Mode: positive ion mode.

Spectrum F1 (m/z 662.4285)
[126.022,100] = C2H8NO3S+;[308.116,65] = C12H22NO6S+;[101.060,29] = C5H9O2+;[183.101,23] = C10H15O3+;[55.055,20] = C4H7+;[83.049,16] = C5H7O+;[208.063,13] = C7H14NO4S+;[165.091,13] = C10H13O2+;[290.104,12];[192.033,12] = C6H10NO4S+;[119.085,11] = C9H11+;[93.070,8] = C7H9+;[301.763,7];[352.110,7];[123.858,6];[106.021,6];[52.035,5]
Result: Tentative composition C34H64NO9S+. RT 389 s.

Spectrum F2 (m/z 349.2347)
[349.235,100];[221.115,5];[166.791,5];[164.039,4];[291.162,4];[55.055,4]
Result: The ion is C19H34NaO4+. This ion alone may not settle the call. RT 385 s.

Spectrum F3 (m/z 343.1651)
[132.044,100] = C8H6NO+;[297.123,15] = C17H17N2O3+ loss of C2H6O;[251.081,12];[150.055,10] = C8H8NO2+ loss of C11H15NO2;[178.086,7] = C10H12NO2+ loss of C9H11NO2;[269.092,4] = C15H13N2O3+ loss of C4H10O;[225.102,3];[106.065,2];[325.215,1];[187.149,1];[133.101,1];[65.964,1];[184.982,1]
Result: [M+H]+ of C19H22N2O4; a weak lead is CCOC(=O)Nc1ccccc1Cc1ccccc1NC(=O)OCC or something close to it. Class: Benzene and substituted derivatives. RT 327 s.
Candidates for C19H22N2O4 [M+H]+, with the chance of each: 0.32 CCOC(=O)Nc1ccccc1Cc1ccccc1NC(=O)OCC; 0.26 CCOC(=O)Nc1ccc(Cc2ccc(NC(=O)OCC)cc2)cc1; 0.06 CCOC(=O)Nc1ccc(Cc2ccccc2NC(=O)OCC)cc1; 0.36 none of these

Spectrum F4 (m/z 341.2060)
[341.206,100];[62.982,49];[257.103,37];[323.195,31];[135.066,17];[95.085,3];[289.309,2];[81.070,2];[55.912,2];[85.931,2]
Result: Precursor loses H2O to 323.195. Fragments with one fitting formula: 135.066 C6H7N4+, 95.085 C7H11+. Formula: undetermined. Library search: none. RT 392 s.

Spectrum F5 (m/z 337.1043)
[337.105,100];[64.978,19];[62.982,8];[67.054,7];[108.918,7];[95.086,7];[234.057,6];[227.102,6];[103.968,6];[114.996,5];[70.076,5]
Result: Tentative composition C18H18NaO5+. A better scan would help confirm this. RT 346 s.

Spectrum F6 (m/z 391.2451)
[391.245,100] = C21H36NaO5+ precursor;[149.023,17] = C8H5O3+;[57.070,4] = C4H9+;[114.103,4];[384.968,3];[71.086,3] = C5H11+;[183.190,3];[91.884,3];[72.081,3];[66.994,2]
Result: Tentative composition C21H36NaO5+. A better scan would help confirm this. RT 360 s.
Candidates for C21H36O5 [M+Na]+, with the chance of each: 0.10 CCCCCCCc1ccc(OCCOCCOCCOCCO)cc1 (in silico); 0.90 none of these

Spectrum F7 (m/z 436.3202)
[436.320,100] = C29H42NO2+ precursor;[216.102,50] = C13H14NO2+;[271.241,24] = C20H31+ loss of C9H11NO2;[166.086,20] = C9H12NO2+;[119.085,13] = C9H11+;[192.102,11] = C11H14NO2+;[152.070,10] = C8H10NO2+;[95.085,9] = C7H11+;[147.116,9] = C11H15+;[159.117,8] = C12H15+;[120.089,7];[121.101,6] = C9H13+;[109.101,6] = C8H13+;[163.148,6] = C12H19+;[149.872,5];[161.133,5] = C12H17+;[189.162,4];[133.101,4] = C10H13+
Result: Tentative composition C29H42NO2+. RT 396 s.

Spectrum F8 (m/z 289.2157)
[90.977,100];[289.216,59] = C19H29O2+ precursor;[173.133,38] = C13H17+ loss of C6H12O2;[105.070,28] = C8H9+ loss of C11H20O2;[133.101,25] = C10H13+ loss of C9H16O2;[119.085,21] = C9H11+ loss of C10H18O2;[91.054,20] = C7H7+ loss of C12H22O2;[220.935,18];[161.132,16] = C12H17+ loss of C7H12O2;[159.117,14] = C12H15+ loss of C7H14O2;[95.085,14] = C7H11+ loss of C12H18O2;[145.101,14] = C11H13+ loss of C8H16O2;[239.179,13] = C18H23+ loss of CH6O2;[257.190,12] = C18H25O+ loss of CH4O;[81.070,12] = C6H9+;[69.070,12] = C5H9+;[147.117,11] = C11H15+ loss of C8H14O2;[67.054,11] = C5H7+
Result: The ion is C19H29O2+. RT 401 s.

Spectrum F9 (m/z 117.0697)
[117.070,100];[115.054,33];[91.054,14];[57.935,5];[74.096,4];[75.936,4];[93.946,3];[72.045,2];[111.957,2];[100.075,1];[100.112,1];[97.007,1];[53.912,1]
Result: The ion is C9H9+. RT 335 s.

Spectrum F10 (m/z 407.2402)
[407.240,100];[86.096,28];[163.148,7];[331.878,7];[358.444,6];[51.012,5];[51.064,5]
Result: Fragments with one fitting formula: 163.148 C12H19+, 86.096 C5H12N+. Formula: undetermined. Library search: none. RT 356 s.

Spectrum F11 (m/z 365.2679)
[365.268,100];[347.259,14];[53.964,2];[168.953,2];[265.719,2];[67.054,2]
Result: C22H37O4+; most likely C22H36O4 as [M+H]+. No structure assigned. RT 389 s.

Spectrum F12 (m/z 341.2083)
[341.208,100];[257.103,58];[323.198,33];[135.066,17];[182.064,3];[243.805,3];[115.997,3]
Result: Tentative composition C20H30NaO3+. A better scan would help confirm this. RT 368 s.

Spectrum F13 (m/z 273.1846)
[273.185,100] = C18H25O2+ precursor;[213.163,42] = C16H21+ loss of C2H4O2;[117.070,24] = C9H9+ loss of C9H16O2;[131.086,17] = C10H11+ loss of C8H14O2;[145.101,16] = C11H13+ loss of C7H12O2;[171.117,15] = C13H15+ loss of C5H10O2;[157.101,15] = C12H13+ loss of C6H12O2;[255.174,13] = C18H23O+ loss of H2O;[143.085,13] = C11H11+ loss of C7H14O2;[159.117,11] = C12H15+ loss of C6H10O2;[129.070,10] = C10H9+ loss of C8H16O2;[237.163,10] = C18H21+ loss of 2 H2O;[211.148,10] = C16H19+ loss of C2H6O2;[185.132,10] = C14H17+ loss of C4H8O2;[93.070,9] = C7H9+ loss of C11H16O2;[91.054,9] = C7H7+ loss of C11H18O2;[173.132,8] = C13H17+ loss of C5H8O2;[105.070,8] = C8H9+ loss of C10H16O2
Result: A weak lead: FA 18:5;O, C18H26O3, [M+H-H2O]+. RT 351 s.

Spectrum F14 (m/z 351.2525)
[259.205,100] = C18H27O+ loss of C3H8O3;[161.132,83] = C12H17+ loss of C9H18O4;[351.251,78] = C21H35O4+ precursor;[241.195,54] = C18H25+ loss of C3H10O4;[147.116,46] = C11H15+;[175.148,43] = C13H19+ loss of C8H16O4;[119.085,37] = C9H11+;[133.101,35] = C10H13+;[81.070,33] = C6H9+;[121.101,33] = C9H13+;[93.070,26] = C7H9+;[159.117,25] = C12H15+ loss of C9H20O4;[95.085,24] = C7H11+;[149.132,24] = C11H17+;[105.070,24] = C8H9+;[163.148,23] = C12H19+ loss of C9H16O4;[91.054,22] = C7H7+;[173.132,22] = C13H17+ loss of C8H18O4
Result: Probably MG 18:4, C21H34O4, as [M+H]+. RT 350 s.

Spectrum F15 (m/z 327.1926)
[143.085,100] = C11H11+ loss of C8H17NaO3;[117.070,98] = C9H9+;[129.070,92] = C10H9+ loss of C9H19NaO3;[145.101,91] = C11H13+ loss of C8H15NaO3;[185.132,90] = C14H17+ loss of C5H11NaO3;[327.192,90] = C19H28NaO3+ precursor;[171.117,88] = C13H15+ loss of C6H13NaO3;[131.085,85] = C10H11+ loss of C9H17NaO3;[91.054,79] = C7H7+;[119.086,77] = C9H11+;[309.221,75];[213.164,73] = C16H21+ loss of C3H7NaO3;[95.085,71] = C7H11+;[157.101,71] = C12H13+ loss of C7H15NaO3;[81.070,69] = C6H9+;[267.210,68];[159.116,68] = C12H15+ loss of C7H13NaO3;[199.148,65] = C15H19+ loss of C4H9NaO3
Result: Tentative composition C19H28NaO3+. RT 388 s.
Candidates for C19H28O3 [M+Na]+, with the chance of each: 0.07 11beta,17beta-dihydroxyandrost-4-ene-3-one, CC12CCC(=O)C=C1CCC1C2C(O)CC2(C)C(O)CCC12; 0.03 15-Hydroxytestosterone, CC12CCC(=O)C=C1CCC1C2CCC2(C)C(O)CC(O)C12; 0.90 none of these

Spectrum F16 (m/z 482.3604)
[104.107,100] = C5H14NO+;[422.302,22] = C21H45NO5P+ loss of C3H8O;[184.073,17] = C5H15NO4P+;[86.097,13] = C5H12N+;[166.087,13] = C9H12NO2+;[216.102,7];[125.000,6] = C2H6O4P+;[192.102,6] = C11H14NO2+;[152.070,6] = C8H10NO2+;[180.100,5];[178.087,4] = C10H12NO2+;[60.081,4];[284.165,4];[109.101,3];[191.178,3];[426.484,3];[286.180,2];[53.902,2]
Result: Probably LPC O-16:0, C24H52NO6P, as [M+H]+. A better scan would help confirm this. RT 388 s.

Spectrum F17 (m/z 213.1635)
[213.163,100] = C16H21+ precursor;[171.117,40] = C13H15+ loss of C3H6;[143.085,29] = C11H11+ loss of C5H10;[157.101,19] = C12H13+ loss of C4H8;[139.039,18];[129.070,17] = C10H9+ loss of C6H12;[141.054,15];[73.065,12];[181.123,12];[111.044,12];[88.076,10];[185.133,8] = C14H17+ loss of C2H4;[165.035,8];[107.085,7] = C8H11+ loss of C8H10
Result: Tentative composition C16H21+. RT 341 s.

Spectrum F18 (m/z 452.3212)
[89.060,100] = C4H9O2+;[155.070,94] = C8H11O3+;[163.133,83] = C8H19O3+;[145.122,60] = C8H17O2+;[317.195,38];[217.107,25] = C10H17O5+;[107.070,22] = C4H11O3+;[255.158,20];[157.086,18] = C8H13O3+;[111.044,14] = C6H7O2+;[173.081,14] = C8H13O4+;[57.070,14] = C4H9+;[101.096,14] = C6H13O+;[273.169,9];[261.133,8];[55.055,6] = C4H7+;[452.316,4] = C22H46NO8+ precursor;[83.086,4]
Result: [M+NH4]+ of C22H42O8, probably Bis[2-(2-butoxyethoxy)ethyl] hexandioate, CCCCOCCOCCOC(=O)CCCCC(=O)OCCOCCOCCCC. RT 385 s.
Candidates for C22H42O8 [M+NH4]+, with the chance of each: 0.71 Bis[2-(2-butoxyethoxy)ethyl] hexandioate, CCCCOCCOCCOC(=O)CCCCC(=O)OCCOCCOCCCC; 0.03 bis[2-(2-butoxyethoxy)ethyl] 2-propylpropanedioate, CCCCOCCOCCOC(=O)C(CCC)C(=O)OCCOCCOCCCC; 0.26 none of these

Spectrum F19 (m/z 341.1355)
[341.136,100] = C16H17N6O3+ precursor;[257.103,73] = C13H13N4O2+ loss of C3H4N2O;[323.199,23];[135.066,23] = C6H7N4+;[59.005,4];[157.038,4];[95.085,4] = C7H11+
Result: Tentative composition C16H17N6O3+. A better scan would help confirm this. RT 373 s.
Candidates for C16H16N6O3 [M+H]+, with the chance of each: 0.16 clathridimine, CN1C(=N)NC(=Nc2nc(Cc3ccc4c(c3)OCO4)cn2C)C1=O; 0.03 Cc1noc(CNc2ncc(Cc3ccc4c(c3)OCO4)c(N)n2)n1 (in silico); 0.81 none of these

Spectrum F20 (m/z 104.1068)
[104.107,100] = C5H14NO+ precursor;[60.081,18] = C3H10N+ loss of C2H4O;[97.008,12];[62.929,9];[58.066,6] = C3H8N+ loss of C2H6O;[78.997,2];[60.958,2];[99.003,1];[60.987,1];[59.073,1];[61.040,1]
Result: Likely Choline, C[N+](C)(C)CCO or a close isomer (C5H14NO, [M]+). RT 382 s.
Candidates for C5H14NO [M]+, with the chance of each: 0.47 Choline, C[N+](C)(C)CCO; 0.53 none of these

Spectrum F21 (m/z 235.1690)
[235.169,100] = C15H23O2+ precursor;[179.106,27] = C11H15O2+ loss of C4H8;[57.070,20] = C4H9+ loss of C11H14O2;[123.044,2] = C7H7O2+ loss of C8H16;[107.989,1]
Result: [M+H]+ of C15H22O2, probably 3,5-Ditert-butyl-4-hydroxybenzaldehyde, CC(C)(C)c1cc(C=O)cc(C(C)(C)C)c1O. RT 380 s.
Candidates for C15H22O2 [M+H]+, with the chance of each: 0.88 3,5-Ditert-butyl-4-hydroxybenzaldehyde, CC(C)(C)c1cc(C=O)cc(C(C)(C)C)c1O; 0.06 3,5-Di-tert-butylsalicylaldehyde, CC(C)(C)c1cc(C=O)c(O)c(C(C)(C)C)c1; 0.06 none of these

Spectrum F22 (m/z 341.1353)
[341.136,100] = C16H17N6O3+ precursor;[257.103,56] = C13H13N4O2+ loss of C3H4N2O;[62.982,27];[135.066,21] = C6H7N4+;[323.195,9];[253.739,3];[131.882,3];[311.233,3];[145.033,3];[255.842,3]
Result: Tentative composition C16H17N6O3+. A better scan would help confirm this. RT 397 s.
Candidates for C16H16N6O3 [M+H]+, with the chance of each: 0.16 clathridimine, CN1C(=N)NC(=Nc2nc(Cc3ccc4c(c3)OCO4)cn2C)C1=O; 0.03 Cc1noc(CNc2ncc(Cc3ccc4c(c3)OCO4)c(N)n2)n1 (in silico); 0.81 none of these

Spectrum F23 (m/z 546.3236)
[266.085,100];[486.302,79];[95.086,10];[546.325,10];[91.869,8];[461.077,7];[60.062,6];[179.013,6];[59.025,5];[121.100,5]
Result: Precursor loses C2H4O2 to 486.302. Fragments with one fitting formula: 95.086 C7H11+. Ranked ion formulas (unconfirmed): C25H49NNaO10+, score 0.27; C31H48NO5S+, score 0.22. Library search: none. RT 378 s.

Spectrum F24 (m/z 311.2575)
[311.257,100] = C19H35O3+ precursor;[69.070,79] = C5H9+;[83.086,78] = C6H11+;[97.101,58] = C7H13+;[55.055,46] = C4H7+;[57.070,36] = C4H9+;[57.034,25] = C3H5O+;[71.086,22] = C5H11+;[81.070,17] = C6H9+;[111.117,17] = C8H15+;[121.101,15] = C9H13+ loss of C10H22O3;[67.054,15] = C5H7+;[95.085,15] = C7H11+;[97.065,11] = C6H9O+;[135.117,11] = C10H15+ loss of C9H20O3;[85.101,10] = C6H13+;[93.070,9] = C7H9+;[79.054,6] = C6H7+
Result: C19H35O3+; most likely C19H36O4 as [M+H-H2O]+. No structure assigned. Class: Glycerolipids. RT 363 s.

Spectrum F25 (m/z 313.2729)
[313.274,100] = C19H37O3+ precursor;[57.070,66] = C4H9+;[71.086,63] = C5H11+;[135.080,34] = C9H11O+ loss of C10H26O2;[85.101,30] = C6H13+;[95.085,28] = C7H11+;[57.034,25] = C3H5O+;[81.070,23] = C6H9+;[109.101,19] = C8H13+;[69.070,17] = C5H9+;[83.086,16] = C6H11+;[67.055,14] = C5H7+;[123.117,11] = C9H15+ loss of C10H22O3;[93.070,9] = C7H9+;[121.065,9] = C8H9O+ loss of C11H28O2;[257.247,8] = C16H33O2+ loss of C3H4O;[163.112,8] = C11H15O+ loss of C8H22O2;[81.034,7] = C5H5O+
Result: Probably MG 16:0, C19H38O4, as [M+H-H2O]+. RT 401 s.

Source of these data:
MS platform: Q Exactive
Sample: run type: blank; method: C18 reversed-phase, positive mode, Q Exactive DDA
Project: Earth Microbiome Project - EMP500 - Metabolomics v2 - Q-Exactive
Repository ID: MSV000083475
